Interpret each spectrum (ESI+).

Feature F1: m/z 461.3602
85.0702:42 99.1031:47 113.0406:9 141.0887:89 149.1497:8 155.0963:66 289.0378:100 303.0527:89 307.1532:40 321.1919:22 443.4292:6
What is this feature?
Best ion formula, uncertain: C29H49O4+. This ion alone may not settle the call. Much of the strong signal is not assigned to this ion. It comes off at 5133 s.

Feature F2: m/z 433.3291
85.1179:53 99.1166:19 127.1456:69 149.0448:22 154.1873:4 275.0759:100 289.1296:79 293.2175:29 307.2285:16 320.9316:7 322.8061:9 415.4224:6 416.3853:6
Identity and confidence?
Best ion formula, uncertain: C27H45O4+. A better scan would help confirm this. Much of the strong signal is not assigned to this ion. It comes off at 5174 s.

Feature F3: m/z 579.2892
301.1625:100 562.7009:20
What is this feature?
Best ion formula, uncertain: C32H44NaO8+. A better scan would help confirm this. It comes off at 5119 s.
Annotated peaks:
301.1625 C15H25O6+

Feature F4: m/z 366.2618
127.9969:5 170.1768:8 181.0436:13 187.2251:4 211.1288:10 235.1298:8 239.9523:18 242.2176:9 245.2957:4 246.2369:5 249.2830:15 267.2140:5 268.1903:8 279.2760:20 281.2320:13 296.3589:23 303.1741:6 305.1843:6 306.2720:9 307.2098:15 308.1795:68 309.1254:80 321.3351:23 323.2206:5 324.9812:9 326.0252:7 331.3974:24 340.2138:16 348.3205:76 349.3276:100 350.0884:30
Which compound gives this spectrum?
Best ion formula, uncertain: C21H36NO4+. A better scan would help confirm this. Much of the strong signal is not assigned to this ion. It comes off at 5108 s.

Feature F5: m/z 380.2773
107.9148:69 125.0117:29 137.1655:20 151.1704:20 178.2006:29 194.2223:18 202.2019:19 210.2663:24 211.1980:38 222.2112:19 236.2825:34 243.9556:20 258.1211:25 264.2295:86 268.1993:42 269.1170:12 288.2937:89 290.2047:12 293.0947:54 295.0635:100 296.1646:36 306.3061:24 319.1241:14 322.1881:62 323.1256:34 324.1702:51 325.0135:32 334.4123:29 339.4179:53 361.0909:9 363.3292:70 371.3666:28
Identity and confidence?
Best ion formula, uncertain: C22H38NO4+. It comes off at 5169 s.

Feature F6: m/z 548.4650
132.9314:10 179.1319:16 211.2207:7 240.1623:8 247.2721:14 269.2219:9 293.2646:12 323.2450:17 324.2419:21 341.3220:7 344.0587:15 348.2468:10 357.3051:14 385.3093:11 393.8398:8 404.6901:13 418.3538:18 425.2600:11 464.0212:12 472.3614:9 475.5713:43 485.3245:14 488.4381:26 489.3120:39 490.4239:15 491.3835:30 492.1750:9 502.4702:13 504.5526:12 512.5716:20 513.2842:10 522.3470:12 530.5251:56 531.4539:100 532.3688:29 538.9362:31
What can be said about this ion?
Best ion formula, uncertain: C34H62NO4+. Much of the strong signal is not assigned to this ion. It comes off at 5142 s.

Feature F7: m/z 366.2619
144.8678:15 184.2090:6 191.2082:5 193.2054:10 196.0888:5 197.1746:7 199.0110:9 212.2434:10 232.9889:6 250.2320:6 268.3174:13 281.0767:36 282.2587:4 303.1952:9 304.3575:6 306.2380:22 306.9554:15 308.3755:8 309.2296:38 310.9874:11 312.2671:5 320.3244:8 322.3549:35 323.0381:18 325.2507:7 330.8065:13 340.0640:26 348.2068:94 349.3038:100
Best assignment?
Best ion formula, uncertain: C21H36NO4+. Much of the strong signal is not assigned to this ion. It comes off at 5173 s.

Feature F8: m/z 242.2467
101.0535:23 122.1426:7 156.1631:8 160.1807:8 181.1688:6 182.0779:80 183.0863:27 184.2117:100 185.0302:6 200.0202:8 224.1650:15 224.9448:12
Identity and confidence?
Best ion formula, uncertain: C15H32NO+. A better scan would help confirm this. Much of the strong signal is not assigned to this ion. It comes off at 5126 s.

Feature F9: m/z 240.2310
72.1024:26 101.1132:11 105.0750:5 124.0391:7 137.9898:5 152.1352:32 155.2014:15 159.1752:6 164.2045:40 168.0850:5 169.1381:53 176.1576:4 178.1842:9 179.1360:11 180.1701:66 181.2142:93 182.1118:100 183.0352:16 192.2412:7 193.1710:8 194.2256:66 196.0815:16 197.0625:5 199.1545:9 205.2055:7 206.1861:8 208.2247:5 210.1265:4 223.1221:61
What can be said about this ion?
Precursor loses CH2O2 to 194.2256. It comes off at 5153 s.

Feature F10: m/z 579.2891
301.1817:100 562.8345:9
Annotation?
Best ion formula, uncertain: C32H44NaO8+. A better scan would help confirm this. It comes off at 5183 s.

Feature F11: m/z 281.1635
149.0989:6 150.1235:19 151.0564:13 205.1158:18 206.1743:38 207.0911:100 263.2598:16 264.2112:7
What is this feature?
Best ion formula, uncertain: C18H21N2O+. Much of the strong signal is not assigned to this ion. It comes off at 5160 s.

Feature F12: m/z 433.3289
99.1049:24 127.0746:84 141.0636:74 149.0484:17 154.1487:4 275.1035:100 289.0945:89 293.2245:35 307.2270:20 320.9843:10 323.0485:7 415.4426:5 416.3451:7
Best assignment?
Best ion formula, uncertain: C27H45O4+. Much of the strong signal is not assigned to this ion. It comes off at 5109 s.

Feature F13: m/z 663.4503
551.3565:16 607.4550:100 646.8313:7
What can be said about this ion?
The ion is C42H64O4P+. A better scan would help confirm this. Much of the strong signal is not assigned to this ion. It comes off at 5127 s.

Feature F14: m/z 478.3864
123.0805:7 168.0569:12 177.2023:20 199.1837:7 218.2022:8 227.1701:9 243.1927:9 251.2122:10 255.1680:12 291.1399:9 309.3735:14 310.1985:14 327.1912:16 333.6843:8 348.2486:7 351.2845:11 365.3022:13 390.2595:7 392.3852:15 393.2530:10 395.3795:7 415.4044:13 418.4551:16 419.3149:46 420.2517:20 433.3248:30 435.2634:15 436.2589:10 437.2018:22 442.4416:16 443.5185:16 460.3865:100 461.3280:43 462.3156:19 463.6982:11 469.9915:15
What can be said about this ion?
Best ion formula, uncertain: C29H52NO4+. It comes off at 5165 s.

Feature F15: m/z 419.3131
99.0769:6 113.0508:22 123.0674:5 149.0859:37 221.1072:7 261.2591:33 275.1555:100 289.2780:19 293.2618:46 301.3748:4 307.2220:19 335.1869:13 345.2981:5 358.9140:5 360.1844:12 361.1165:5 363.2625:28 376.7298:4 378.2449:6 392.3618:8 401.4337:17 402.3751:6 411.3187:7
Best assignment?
Best ion formula, uncertain: C26H43O4+. A better scan would help confirm this. Much of the strong signal is not assigned to this ion. It comes off at 5136 s.

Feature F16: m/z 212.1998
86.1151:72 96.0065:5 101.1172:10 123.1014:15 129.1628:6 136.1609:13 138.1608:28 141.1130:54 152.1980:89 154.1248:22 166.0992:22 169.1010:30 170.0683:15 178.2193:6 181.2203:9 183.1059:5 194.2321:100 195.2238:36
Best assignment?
Best ion formula, uncertain: C13H26NO+. A better scan would help confirm this. Much of the strong signal is not assigned to this ion. It comes off at 5166 s.

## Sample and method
Organism: Homo sapiens
MS platform: LTQ Orbitrap Velos
Preparation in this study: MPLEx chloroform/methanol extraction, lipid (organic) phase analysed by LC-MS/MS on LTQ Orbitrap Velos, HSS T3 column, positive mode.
Time: 24 h
Material: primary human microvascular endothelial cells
Treatment: icMERS-CoV infection
Extract: MPLEx chloroform phase (lipids)
Method: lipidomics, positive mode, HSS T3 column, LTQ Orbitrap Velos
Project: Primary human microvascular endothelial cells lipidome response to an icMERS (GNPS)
